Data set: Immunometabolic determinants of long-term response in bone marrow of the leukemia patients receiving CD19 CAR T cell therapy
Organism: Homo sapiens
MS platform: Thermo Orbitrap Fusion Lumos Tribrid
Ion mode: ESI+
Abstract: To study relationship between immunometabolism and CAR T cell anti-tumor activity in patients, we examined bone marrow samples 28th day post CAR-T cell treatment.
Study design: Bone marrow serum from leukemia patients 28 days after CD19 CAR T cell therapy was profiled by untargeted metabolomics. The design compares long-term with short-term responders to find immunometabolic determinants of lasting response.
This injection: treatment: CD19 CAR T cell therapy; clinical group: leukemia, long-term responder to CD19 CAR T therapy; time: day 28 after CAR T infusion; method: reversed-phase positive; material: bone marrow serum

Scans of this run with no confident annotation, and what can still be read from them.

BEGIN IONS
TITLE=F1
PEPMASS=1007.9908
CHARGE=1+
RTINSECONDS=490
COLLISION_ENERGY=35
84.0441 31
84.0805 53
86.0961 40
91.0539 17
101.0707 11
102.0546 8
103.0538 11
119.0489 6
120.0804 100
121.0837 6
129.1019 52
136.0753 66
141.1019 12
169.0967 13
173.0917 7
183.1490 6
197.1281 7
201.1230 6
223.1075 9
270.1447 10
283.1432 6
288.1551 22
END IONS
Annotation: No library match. Formula: undetermined. Low-mass fragments fit 173.0917 C7H13N2O3+, 169.0967 C8H13N2O2+, 141.1019 C7H13N2O+, 136.0753 C8H10NO+, 129.1019 C6H13N2O+, 120.0804 C8H10N+, 103.0538 C8H7+, 102.0546 C4H8NO2+, 101.0707 C4H9N2O+, 91.0539 C7H7+, 86.0961 C5H12N+, 84.0805 C5H10N+, 84.0441 C4H6NO+. Commonly read as 136.0753 (tyrosine immonium), 120.0804 (phenylalanine immonium), 91.0539 (benzyl or tropylium), though other structures fit.

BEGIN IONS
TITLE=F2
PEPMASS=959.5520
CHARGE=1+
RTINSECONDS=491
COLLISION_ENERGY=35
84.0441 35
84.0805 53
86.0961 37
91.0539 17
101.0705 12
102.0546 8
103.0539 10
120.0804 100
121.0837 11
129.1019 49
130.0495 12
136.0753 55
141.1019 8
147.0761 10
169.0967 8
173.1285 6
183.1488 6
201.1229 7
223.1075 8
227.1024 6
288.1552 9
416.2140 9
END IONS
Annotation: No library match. Formula: undetermined. Low-mass fragments fit 169.0967 C8H13N2O2+, 147.0761 C5H11N2O3+, 141.1019 C7H13N2O+, 136.0753 C8H10NO+, 130.0495 C5H8NO3+, 129.1019 C6H13N2O+, 120.0804 C8H10N+, 103.0539 C8H7+, 102.0546 C4H8NO2+, 101.0705 C4H9N2O+, 91.0539 C7H7+, 86.0961 C5H12N+, 84.0805 C5H10N+, 84.0441 C4H6NO+. Commonly read as 136.0753 (tyrosine immonium), 120.0804 (phenylalanine immonium), 91.0539 (benzyl or tropylium), though other structures fit. The spectrum may be mixed.

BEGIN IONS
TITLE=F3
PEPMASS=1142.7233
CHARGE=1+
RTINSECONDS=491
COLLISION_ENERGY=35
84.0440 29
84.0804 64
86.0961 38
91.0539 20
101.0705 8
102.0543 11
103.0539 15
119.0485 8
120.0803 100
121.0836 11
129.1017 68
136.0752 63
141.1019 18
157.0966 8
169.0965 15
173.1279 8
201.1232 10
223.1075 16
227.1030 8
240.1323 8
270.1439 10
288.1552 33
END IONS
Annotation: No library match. Formula: undetermined. Low-mass fragments fit 173.1279 C8H17N2O2+, 169.0965 C8H13N2O2+, 157.0966 C7H13N2O2+, 141.1019 C7H13N2O+, 136.0752 C8H10NO+, 129.1017 C6H13N2O+, 120.0803 C8H10N+, 119.0485 C8H7O+, 103.0539 C8H7+, 102.0543 C4H8NO2+, 101.0705 C4H9N2O+, 91.0539 C7H7+, 86.0961 C5H12N+, 84.0804 C5H10N+, 84.0440 C4H6NO+. Commonly read as 136.0752 (tyrosine immonium), 120.0803 (phenylalanine immonium), 91.0539 (benzyl or tropylium), though other structures fit. The spectrum may be mixed.

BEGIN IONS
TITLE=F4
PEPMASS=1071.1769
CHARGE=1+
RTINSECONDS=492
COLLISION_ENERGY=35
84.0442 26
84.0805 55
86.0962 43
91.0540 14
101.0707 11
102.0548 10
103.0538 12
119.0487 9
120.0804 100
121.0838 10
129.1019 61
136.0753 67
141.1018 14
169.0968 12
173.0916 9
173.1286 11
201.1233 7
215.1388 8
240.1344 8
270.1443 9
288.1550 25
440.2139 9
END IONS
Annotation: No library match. Formula: undetermined. Low-mass fragments fit 173.0916 C7H13N2O3+, 169.0968 C8H13N2O2+, 141.1018 C7H13N2O+, 136.0753 C8H10NO+, 129.1019 C6H13N2O+, 120.0804 C8H10N+, 103.0538 C8H7+, 102.0548 C4H8NO2+, 101.0707 C4H9N2O+, 91.0540 C7H7+, 86.0962 C5H12N+, 84.0805 C5H10N+, 84.0442 C4H6NO+. Commonly read as 136.0753 (tyrosine immonium), 120.0804 (phenylalanine immonium), 86.0962 (leucine or isoleucine immonium), though other structures fit. The spectrum may be mixed.

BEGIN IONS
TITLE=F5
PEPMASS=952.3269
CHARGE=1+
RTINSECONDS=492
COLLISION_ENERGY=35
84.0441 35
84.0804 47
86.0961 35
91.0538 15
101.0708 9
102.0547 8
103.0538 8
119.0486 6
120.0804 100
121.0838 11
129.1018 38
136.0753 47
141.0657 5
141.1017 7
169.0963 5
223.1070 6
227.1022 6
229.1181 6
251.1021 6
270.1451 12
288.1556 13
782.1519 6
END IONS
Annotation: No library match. Formula: undetermined. Low-mass fragments fit 169.0963 C8H13N2O2+, 141.1017 C7H13N2O+, 136.0753 C8H10NO+, 129.1018 C6H13N2O+, 120.0804 C8H10N+, 103.0538 C8H7+, 102.0547 C4H8NO2+, 101.0708 C4H9N2O+, 91.0538 C7H7+, 86.0961 C5H12N+, 84.0804 C5H10N+, 84.0441 C4H6NO+. Commonly read as 136.0753 (tyrosine immonium), 120.0804 (phenylalanine immonium), 86.0961 (leucine or isoleucine immonium), though other structures fit. The spectrum may be mixed.

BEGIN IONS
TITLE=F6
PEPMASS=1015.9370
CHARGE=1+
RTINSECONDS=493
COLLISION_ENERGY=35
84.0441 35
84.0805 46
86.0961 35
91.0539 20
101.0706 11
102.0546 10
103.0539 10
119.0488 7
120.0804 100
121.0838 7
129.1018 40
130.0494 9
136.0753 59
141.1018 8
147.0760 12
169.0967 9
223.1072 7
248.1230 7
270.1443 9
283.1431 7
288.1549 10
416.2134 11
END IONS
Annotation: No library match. Formula: undetermined. Low-mass fragments fit 169.0967 C8H13N2O2+, 147.0760 C5H11N2O3+, 141.1018 C7H13N2O+, 136.0753 C8H10NO+, 130.0494 C5H8NO3+, 129.1018 C6H13N2O+, 120.0804 C8H10N+, 103.0539 C8H7+, 102.0546 C4H8NO2+, 101.0706 C4H9N2O+, 91.0539 C7H7+, 86.0961 C5H12N+, 84.0805 C5H10N+, 84.0441 C4H6NO+. Commonly read as 136.0753 (tyrosine immonium), 120.0804 (phenylalanine immonium), 91.0539 (benzyl or tropylium), though other structures fit. The spectrum may be mixed.

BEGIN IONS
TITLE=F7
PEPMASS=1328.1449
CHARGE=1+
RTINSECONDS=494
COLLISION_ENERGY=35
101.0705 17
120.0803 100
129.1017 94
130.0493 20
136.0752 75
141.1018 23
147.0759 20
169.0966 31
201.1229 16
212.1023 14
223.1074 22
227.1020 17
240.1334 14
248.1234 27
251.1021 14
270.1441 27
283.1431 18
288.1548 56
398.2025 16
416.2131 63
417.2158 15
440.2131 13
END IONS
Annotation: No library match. Formula: undetermined. Low-mass fragments fit 169.0966 C8H13N2O2+, 147.0759 C5H11N2O3+, 141.1018 C7H13N2O+, 136.0752 C8H10NO+, 130.0493 C5H8NO3+, 129.1017 C6H13N2O+, 120.0803 C8H10N+, 101.0705 C4H9N2O+. Commonly read as 136.0752 (tyrosine immonium), 120.0803 (phenylalanine immonium), though other structures fit. The spectrum may be mixed.

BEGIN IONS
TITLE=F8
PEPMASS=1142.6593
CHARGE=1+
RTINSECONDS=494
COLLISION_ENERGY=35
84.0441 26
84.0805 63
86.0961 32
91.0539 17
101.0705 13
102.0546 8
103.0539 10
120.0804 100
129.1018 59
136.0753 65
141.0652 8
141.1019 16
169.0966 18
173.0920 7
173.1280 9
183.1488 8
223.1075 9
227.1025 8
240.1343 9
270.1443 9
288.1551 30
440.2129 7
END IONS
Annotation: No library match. Formula: undetermined. Low-mass fragments fit 173.1280 C8H17N2O2+, 173.0920 C7H13N2O3+, 169.0966 C8H13N2O2+, 141.1019 C7H13N2O+, 141.0652 C6H9N2O2+, 136.0753 C8H10NO+, 129.1018 C6H13N2O+, 120.0804 C8H10N+, 103.0539 C8H7+, 102.0546 C4H8NO2+, 101.0705 C4H9N2O+, 91.0539 C7H7+, 86.0961 C5H12N+, 84.0805 C5H10N+, 84.0441 C4H6NO+. Commonly read as 136.0753 (tyrosine immonium), 120.0804 (phenylalanine immonium), 91.0539 (benzyl or tropylium), though other structures fit. The spectrum may be mixed.

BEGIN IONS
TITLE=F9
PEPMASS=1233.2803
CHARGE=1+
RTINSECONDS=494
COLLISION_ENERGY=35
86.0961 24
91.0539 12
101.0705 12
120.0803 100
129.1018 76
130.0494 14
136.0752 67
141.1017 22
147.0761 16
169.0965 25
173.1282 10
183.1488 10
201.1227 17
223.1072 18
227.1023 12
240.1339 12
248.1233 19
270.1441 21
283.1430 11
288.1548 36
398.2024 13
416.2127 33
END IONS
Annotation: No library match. Formula: undetermined. Low-mass fragments fit 173.1282 C8H17N2O2+, 169.0965 C8H13N2O2+, 147.0761 C5H11N2O3+, 141.1017 C7H13N2O+, 136.0752 C8H10NO+, 130.0494 C5H8NO3+, 129.1018 C6H13N2O+, 120.0803 C8H10N+, 101.0705 C4H9N2O+, 91.0539 C7H7+, 86.0961 C5H12N+. Commonly read as 136.0752 (tyrosine immonium), 120.0803 (phenylalanine immonium), 86.0961 (leucine or isoleucine immonium), though other structures fit. The spectrum may be mixed.

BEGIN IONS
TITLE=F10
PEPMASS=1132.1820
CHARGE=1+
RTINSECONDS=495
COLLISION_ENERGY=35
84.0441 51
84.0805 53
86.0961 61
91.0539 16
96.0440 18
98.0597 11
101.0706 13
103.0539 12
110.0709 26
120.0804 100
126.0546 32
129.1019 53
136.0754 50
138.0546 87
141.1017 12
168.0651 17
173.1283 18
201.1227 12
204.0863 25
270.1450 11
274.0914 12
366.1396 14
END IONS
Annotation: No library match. Formula: undetermined. Low-mass fragments fit 173.1283 C8H17N2O2+, 168.0651 C8H10NO3+, 141.1017 C7H13N2O+, 138.0546 C7H8NO2+, 136.0754 C8H10NO+, 129.1019 C6H13N2O+, 126.0546 C6H8NO2+, 120.0804 C8H10N+, 110.0709 C5H8N3+, 103.0539 C8H7+, 101.0706 C4H9N2O+, 98.0597 C5H8NO+, 96.0440 C5H6NO+, 91.0539 C7H7+, 86.0961 C5H12N+, 84.0805 C5H10N+, 84.0441 C4H6NO+. Commonly read as 136.0754 (tyrosine immonium), 120.0804 (phenylalanine immonium), 110.0709 (histidine immonium), though other structures fit.

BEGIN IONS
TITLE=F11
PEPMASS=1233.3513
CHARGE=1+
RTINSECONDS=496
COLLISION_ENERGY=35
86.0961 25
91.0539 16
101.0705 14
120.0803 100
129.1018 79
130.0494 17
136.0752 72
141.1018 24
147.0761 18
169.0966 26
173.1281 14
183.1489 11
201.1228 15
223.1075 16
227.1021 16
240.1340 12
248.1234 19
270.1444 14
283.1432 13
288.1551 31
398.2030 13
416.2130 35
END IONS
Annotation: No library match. Formula: undetermined. Low-mass fragments fit 173.1281 C8H17N2O2+, 169.0966 C8H13N2O2+, 147.0761 C5H11N2O3+, 141.1018 C7H13N2O+, 136.0752 C8H10NO+, 130.0494 C5H8NO3+, 129.1018 C6H13N2O+, 120.0803 C8H10N+, 101.0705 C4H9N2O+, 91.0539 C7H7+, 86.0961 C5H12N+. Commonly read as 136.0752 (tyrosine immonium), 120.0803 (phenylalanine immonium), 91.0539 (benzyl or tropylium), though other structures fit. The spectrum may be mixed.

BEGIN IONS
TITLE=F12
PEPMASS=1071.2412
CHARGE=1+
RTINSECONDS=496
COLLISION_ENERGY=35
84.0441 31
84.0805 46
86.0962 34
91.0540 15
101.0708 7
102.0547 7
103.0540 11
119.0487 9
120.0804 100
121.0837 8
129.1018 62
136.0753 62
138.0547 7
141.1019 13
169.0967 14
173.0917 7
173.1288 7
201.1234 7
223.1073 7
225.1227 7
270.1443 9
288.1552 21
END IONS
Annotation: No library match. Formula: undetermined. Low-mass fragments fit 173.0917 C7H13N2O3+, 169.0967 C8H13N2O2+, 141.1019 C7H13N2O+, 138.0547 C7H8NO2+, 136.0753 C8H10NO+, 129.1018 C6H13N2O+, 120.0804 C8H10N+, 103.0540 C8H7+, 102.0547 C4H8NO2+, 101.0708 C4H9N2O+, 91.0540 C7H7+, 86.0962 C5H12N+, 84.0805 C5H10N+, 84.0441 C4H6NO+. Commonly read as 136.0753 (tyrosine immonium), 120.0804 (phenylalanine immonium), 86.0962 (leucine or isoleucine immonium), though other structures fit. The spectrum may be mixed.

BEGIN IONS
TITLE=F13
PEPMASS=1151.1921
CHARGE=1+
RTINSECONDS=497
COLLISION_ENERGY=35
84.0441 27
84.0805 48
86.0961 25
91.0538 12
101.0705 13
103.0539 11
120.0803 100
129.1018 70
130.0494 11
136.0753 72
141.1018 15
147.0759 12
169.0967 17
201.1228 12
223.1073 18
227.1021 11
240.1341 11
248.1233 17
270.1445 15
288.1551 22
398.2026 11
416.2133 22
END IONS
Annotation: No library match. Formula: undetermined. Low-mass fragments fit 169.0967 C8H13N2O2+, 147.0759 C5H11N2O3+, 141.1018 C7H13N2O+, 136.0753 C8H10NO+, 130.0494 C5H8NO3+, 129.1018 C6H13N2O+, 120.0803 C8H10N+, 103.0539 C8H7+, 101.0705 C4H9N2O+, 91.0538 C7H7+, 86.0961 C5H12N+, 84.0805 C5H10N+, 84.0441 C4H6NO+. Commonly read as 136.0753 (tyrosine immonium), 120.0803 (phenylalanine immonium), 86.0961 (leucine or isoleucine immonium), though other structures fit. The spectrum may be mixed.

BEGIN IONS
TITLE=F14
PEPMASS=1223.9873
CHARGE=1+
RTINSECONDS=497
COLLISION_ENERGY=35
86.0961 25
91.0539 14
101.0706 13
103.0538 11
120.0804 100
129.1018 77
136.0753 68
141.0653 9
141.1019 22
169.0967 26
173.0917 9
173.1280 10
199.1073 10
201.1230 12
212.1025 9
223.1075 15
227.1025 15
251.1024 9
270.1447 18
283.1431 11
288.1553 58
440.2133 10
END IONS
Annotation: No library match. Formula: undetermined. Low-mass fragments fit 173.1280 C8H17N2O2+, 173.0917 C7H13N2O3+, 169.0967 C8H13N2O2+, 141.1019 C7H13N2O+, 141.0653 C6H9N2O2+, 136.0753 C8H10NO+, 129.1018 C6H13N2O+, 120.0804 C8H10N+, 103.0538 C8H7+, 101.0706 C4H9N2O+, 91.0539 C7H7+, 86.0961 C5H12N+. Commonly read as 136.0753 (tyrosine immonium), 120.0804 (phenylalanine immonium), 86.0961 (leucine or isoleucine immonium), though other structures fit.

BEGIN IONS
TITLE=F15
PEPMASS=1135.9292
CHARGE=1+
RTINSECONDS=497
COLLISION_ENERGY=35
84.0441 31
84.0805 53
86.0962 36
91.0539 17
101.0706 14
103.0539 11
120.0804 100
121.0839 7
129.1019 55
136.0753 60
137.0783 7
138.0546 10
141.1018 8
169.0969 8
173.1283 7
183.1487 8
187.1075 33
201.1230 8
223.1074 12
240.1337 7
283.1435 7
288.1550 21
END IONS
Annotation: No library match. Formula: undetermined. Low-mass fragments fit 173.1283 C8H17N2O2+, 169.0969 C8H13N2O2+, 141.1018 C7H13N2O+, 138.0546 C7H8NO2+, 136.0753 C8H10NO+, 129.1019 C6H13N2O+, 120.0804 C8H10N+, 103.0539 C8H7+, 101.0706 C4H9N2O+, 91.0539 C7H7+, 86.0962 C5H12N+, 84.0805 C5H10N+, 84.0441 C4H6NO+. Commonly read as 136.0753 (tyrosine immonium), 120.0804 (phenylalanine immonium), 91.0539 (benzyl or tropylium), though other structures fit.
